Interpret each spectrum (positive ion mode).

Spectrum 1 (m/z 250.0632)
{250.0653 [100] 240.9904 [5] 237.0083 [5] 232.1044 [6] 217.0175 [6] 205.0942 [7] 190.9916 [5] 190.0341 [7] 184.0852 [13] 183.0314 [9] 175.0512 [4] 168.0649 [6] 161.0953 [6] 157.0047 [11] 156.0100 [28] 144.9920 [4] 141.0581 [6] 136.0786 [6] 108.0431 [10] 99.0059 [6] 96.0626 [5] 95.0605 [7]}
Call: Best ion formula, uncertain: C11H12N3O2S+. Elutes at 133 s.

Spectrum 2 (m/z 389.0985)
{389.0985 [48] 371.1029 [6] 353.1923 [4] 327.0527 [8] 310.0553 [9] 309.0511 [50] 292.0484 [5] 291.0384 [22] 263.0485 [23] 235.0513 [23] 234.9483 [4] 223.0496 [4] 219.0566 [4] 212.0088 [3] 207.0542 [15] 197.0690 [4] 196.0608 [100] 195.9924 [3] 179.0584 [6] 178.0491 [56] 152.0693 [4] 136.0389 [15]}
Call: Best ion formula, uncertain: C18H17N2O8+. (p = 0.58). Elutes at 138 s.
Peak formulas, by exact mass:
- 136.0389 = C7H6NO2+
- 178.0491 = C9H8NO3+
- 196.0608 = C9H10NO4+
- 207.0542 = C13H7N2O+
- 223.0496 = C13H7N2O2+
- 309.0511 = C16H9N2O5+
- 389.0985 = precursor

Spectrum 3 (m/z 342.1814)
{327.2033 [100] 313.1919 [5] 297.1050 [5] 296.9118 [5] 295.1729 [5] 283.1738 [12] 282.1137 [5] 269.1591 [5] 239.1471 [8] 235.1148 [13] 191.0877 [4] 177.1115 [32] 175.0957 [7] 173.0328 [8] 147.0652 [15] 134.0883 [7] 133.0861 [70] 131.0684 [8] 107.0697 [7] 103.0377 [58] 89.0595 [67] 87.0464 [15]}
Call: Likely magnesium adduct ion: MgC18H28N3S+. (p = 0.64). Elutes at 150 s.

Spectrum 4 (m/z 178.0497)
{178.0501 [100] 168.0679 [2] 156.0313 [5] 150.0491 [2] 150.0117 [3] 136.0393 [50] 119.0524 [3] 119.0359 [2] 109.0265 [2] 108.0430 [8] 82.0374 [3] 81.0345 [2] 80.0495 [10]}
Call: Composition C9H8NO3+; not identified further. A better scan would help confirm this. (p = 0.97). Elutes at 137 s.
Peak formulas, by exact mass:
- 80.0495 = C5H6N+
- 136.0393 = C7H6NO2+
- 178.0501 = precursor
Chance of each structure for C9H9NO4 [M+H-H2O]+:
- N-Acetyl Mesalazine, CC(=O)Nc1ccc(O)c(C(=O)O)c1, p=0.30
- not listed, p=0.70

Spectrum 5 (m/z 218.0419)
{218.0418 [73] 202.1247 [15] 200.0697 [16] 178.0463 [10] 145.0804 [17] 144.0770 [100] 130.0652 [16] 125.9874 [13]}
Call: Composition C9H9NNaO4+; not identified further. Another ion of the same compound would help confirm this. Elutes at 138 s.

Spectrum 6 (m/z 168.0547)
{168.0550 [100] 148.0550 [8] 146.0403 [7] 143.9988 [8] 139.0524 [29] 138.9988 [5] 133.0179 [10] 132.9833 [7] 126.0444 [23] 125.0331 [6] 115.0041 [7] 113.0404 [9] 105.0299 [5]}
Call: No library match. No formula scored well. Neutral losses: H2O + NH3 to 133.0179, C2H2O to 126.0444. Elutes at 141 s.

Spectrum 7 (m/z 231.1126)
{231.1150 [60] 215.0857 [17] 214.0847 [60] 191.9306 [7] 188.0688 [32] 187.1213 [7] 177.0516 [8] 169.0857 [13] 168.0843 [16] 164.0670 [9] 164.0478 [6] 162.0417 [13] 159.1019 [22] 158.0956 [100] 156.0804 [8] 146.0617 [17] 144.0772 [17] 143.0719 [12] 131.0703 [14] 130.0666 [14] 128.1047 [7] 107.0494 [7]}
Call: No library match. No formula scored well. Neutral losses: NH3 to 214.0847. Low-mass fragments fit 158.0956 C11H12N+, 156.0804 C11H10N+, 107.0494 C7H7O+. Elutes at 145 s.

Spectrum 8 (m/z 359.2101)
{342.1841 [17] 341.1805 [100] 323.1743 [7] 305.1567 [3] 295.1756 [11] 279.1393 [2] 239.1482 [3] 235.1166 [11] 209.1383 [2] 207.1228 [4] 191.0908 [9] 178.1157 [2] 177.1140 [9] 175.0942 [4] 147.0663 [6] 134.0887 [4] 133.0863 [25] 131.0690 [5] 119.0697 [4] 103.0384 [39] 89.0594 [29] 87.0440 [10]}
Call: Likely magnesium adduct ion: MgC17H35O4S+. (p = 0.81). Elutes at 148 s.

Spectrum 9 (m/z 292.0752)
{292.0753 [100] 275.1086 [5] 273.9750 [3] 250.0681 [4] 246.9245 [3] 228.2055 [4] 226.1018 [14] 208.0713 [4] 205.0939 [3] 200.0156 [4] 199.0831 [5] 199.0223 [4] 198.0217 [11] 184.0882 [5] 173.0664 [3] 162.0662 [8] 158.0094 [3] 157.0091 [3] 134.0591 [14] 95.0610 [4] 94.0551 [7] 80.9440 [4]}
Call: C13H14N3O3S+; most likely C13H13N3O3S as [M+H]+. No structure assigned. Elutes at 156 s.

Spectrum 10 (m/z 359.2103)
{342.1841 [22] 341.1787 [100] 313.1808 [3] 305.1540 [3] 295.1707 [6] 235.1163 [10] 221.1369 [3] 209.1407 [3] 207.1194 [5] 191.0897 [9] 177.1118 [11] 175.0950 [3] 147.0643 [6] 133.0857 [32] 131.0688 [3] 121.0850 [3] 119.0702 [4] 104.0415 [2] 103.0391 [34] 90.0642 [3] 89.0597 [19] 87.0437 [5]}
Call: Likely magnesium adduct ion: MgC17H35O4S+. (p = 0.81). Elutes at 149 s.

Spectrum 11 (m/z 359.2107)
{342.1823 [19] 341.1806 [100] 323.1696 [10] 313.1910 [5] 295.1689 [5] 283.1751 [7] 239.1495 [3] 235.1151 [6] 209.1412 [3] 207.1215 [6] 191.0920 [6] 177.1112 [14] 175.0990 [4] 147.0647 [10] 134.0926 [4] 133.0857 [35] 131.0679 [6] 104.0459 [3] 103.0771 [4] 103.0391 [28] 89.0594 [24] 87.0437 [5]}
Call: Likely magnesium adduct ion: MgC17H35O4S+. (p = 0.81). Elutes at 148 s.

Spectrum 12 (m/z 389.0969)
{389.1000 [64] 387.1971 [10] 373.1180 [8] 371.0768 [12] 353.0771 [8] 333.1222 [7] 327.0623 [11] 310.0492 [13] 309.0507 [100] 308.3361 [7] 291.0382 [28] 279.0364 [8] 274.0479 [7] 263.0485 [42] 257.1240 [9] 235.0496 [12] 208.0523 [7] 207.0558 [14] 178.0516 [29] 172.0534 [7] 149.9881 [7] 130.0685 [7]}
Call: C18H17N2O8+; most likely C18H16N2O8 as [M+H]+. No structure assigned. A better scan would help confirm this. (p = 0.71). Elutes at 140 s.
Peak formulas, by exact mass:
- 207.0558 = C13H7N2O+
- 309.0507 = C16H9N2O5+
- 327.0623 = C16H11N2O6+
- 353.0771 = C18H13N2O6+
- 389.1000 = precursor

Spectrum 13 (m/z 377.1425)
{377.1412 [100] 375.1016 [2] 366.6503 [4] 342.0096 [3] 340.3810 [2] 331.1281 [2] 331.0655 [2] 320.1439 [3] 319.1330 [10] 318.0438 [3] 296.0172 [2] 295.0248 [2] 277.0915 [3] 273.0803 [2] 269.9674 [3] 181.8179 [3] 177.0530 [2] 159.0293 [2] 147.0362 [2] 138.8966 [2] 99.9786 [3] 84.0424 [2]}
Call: Best ion formula, uncertain: C14H26NaO10+. A better scan would help confirm this. Elutes at 149 s.

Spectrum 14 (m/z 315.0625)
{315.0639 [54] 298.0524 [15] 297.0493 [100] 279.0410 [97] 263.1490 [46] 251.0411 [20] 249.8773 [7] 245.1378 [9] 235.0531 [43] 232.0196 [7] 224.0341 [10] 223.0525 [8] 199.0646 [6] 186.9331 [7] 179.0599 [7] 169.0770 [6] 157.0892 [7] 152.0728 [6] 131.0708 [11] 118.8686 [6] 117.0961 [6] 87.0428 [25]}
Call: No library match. No formula scored well. Neutral losses: 2 H2O to 279.0410. Low-mass fragments fit 131.0708 C6H11O3+. Elutes at 133 s.

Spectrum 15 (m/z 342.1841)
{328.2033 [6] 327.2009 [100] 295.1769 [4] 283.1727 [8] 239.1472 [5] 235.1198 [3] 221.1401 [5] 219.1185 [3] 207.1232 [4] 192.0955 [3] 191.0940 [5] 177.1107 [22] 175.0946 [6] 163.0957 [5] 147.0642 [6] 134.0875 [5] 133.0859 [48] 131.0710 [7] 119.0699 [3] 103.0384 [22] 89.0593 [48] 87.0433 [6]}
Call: Likely magnesium adduct ion: MgC18H28N3S+. (p = 0.64). Elutes at 149 s.

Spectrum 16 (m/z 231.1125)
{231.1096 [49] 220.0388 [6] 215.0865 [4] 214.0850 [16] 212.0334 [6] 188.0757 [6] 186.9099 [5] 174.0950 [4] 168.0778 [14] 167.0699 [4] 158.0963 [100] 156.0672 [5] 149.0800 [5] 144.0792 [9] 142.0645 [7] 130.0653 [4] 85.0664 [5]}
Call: [M+H]+ of C13H14N2O2; a weak lead is Tetrahydroharman-3-carboxylic acid, CC1NC(C(=O)O)Cc2c1[nH]c1ccccc21 or something close to it. A better scan would help confirm this. (p = 0.55). Elutes at 143 s.
Peak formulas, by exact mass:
- 142.0645 = C10H8N+
- 158.0963 = C11H12N+
- 214.0850 = C13H12NO2+
Chance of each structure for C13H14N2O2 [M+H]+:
- Tetrahydroharman-3-carboxylic acid, CC1NC(C(=O)O)Cc2c1[nH]c1ccccc21, p=0.46
- CC1NC(=O)C(O)Cc2c1[nH]c1ccccc21, p=0.03
- not listed, p=0.51

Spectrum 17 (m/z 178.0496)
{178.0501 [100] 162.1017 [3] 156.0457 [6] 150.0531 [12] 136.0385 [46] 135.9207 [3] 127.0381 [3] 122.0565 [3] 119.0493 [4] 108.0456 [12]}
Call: Composition C9H8NO3+; not identified further. A better scan would help confirm this. (p = 0.97). Elutes at 136 s.
Peak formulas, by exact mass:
- 119.0493 = C8H7O+
- 136.0385 = C7H6NO2+
- 178.0501 = precursor
Chance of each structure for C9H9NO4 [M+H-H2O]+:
- N-Acetyl Mesalazine, CC(=O)Nc1ccc(O)c(C(=O)O)c1, p=0.30
- not listed, p=0.70

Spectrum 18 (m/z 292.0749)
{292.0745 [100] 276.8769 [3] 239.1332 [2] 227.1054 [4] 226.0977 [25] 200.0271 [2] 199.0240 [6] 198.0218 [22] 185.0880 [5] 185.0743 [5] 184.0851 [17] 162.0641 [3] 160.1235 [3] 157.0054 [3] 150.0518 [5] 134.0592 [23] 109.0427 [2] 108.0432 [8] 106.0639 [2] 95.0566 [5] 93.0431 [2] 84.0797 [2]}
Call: C13H14N3O3S+; most likely C13H13N3O3S as [M+H]+. No structure assigned. Likely class: Benzene and substituted derivatives. A better scan would help confirm this. (p = 0.93). Elutes at 155 s.
Peak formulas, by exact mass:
- 84.0797 = C5H10N+
- 108.0432 = C6H6NO+
- 134.0592 = C8H8NO+
- 157.0054 = C5H5N2O2S+
- 198.0218 = C8H8NO3S+
- 226.0977 = C13H12N3O+
- 227.1054 = C13H13N3O+•
- 292.0745 = precursor
Chance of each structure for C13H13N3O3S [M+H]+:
- CC(=O)Nc1ccc(S(=O)(=O)Nc2ccccn2)cc1, p=0.44
- not listed, p=0.56

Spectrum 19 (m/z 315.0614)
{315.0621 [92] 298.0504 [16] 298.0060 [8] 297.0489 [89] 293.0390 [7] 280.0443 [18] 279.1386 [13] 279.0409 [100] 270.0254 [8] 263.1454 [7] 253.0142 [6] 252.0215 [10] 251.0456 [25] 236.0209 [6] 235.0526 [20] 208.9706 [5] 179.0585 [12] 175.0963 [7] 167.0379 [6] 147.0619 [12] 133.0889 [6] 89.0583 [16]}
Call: C15H11N2O6+; most likely C15H10N2O6 as [M+H]+. No structure assigned. A better scan would help confirm this. (p = 0.85). Elutes at 136 s.
Peak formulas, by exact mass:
- 297.0489 = C15H9N2O5+
- 315.0621 = precursor

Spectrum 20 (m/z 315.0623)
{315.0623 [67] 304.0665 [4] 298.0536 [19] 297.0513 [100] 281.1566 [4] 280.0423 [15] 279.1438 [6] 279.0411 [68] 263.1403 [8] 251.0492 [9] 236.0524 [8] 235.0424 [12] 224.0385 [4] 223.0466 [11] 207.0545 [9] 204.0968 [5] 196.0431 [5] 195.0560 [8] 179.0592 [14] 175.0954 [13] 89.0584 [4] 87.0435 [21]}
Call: C15H11N2O6+; most likely C15H10N2O6 as [M+H]+. No structure assigned. A better scan would help confirm this. (p = 0.85). Elutes at 134 s.
Peak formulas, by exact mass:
- 179.0592 = C12H7N2+
- 195.0560 = C12H7N2O+
- 207.0545 = C13H7N2O+
- 297.0513 = C15H9N2O5+
- 315.0623 = precursor

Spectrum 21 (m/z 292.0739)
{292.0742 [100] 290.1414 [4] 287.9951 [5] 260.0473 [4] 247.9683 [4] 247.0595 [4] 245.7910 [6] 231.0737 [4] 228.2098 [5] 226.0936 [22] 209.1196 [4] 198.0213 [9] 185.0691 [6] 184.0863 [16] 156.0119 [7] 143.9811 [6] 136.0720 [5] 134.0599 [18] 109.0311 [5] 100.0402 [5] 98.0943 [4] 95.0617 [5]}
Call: C13H14N3O3S+; most likely C13H13N3O3S as [M+H]+. No structure assigned. Elutes at 154 s.

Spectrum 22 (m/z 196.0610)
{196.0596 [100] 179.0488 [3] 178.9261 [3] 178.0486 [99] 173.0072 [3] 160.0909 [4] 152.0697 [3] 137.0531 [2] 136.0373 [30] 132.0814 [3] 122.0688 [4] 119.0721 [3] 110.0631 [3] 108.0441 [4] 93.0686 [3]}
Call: Likely N-Acetyl Mesalazine, CC(=O)Nc1ccc(O)c(C(=O)O)c1 (C9H9NO4, [M+H]+). Likely class: Benzene and substituted derivatives. A better scan would help confirm this. (p = 0.80). Elutes at 135 s.
Peak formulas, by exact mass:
- 178.0486 = C9H8NO3+
- 196.0596 = precursor
Chance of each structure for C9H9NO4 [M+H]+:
- N-Acetyl Mesalazine, CC(=O)Nc1ccc(O)c(C(=O)O)c1, p=0.80
- not listed, p=0.20

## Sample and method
Source: Homo sapiens
Mass spectrometer: maXis impact HD
Extract: 90% ethanol-water
Method: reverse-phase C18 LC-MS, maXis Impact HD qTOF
Material: stool (fecal swab)
Data set: American Gut Phase 1 - Metabolomics
Tags: human, stool, fecal, metabolome
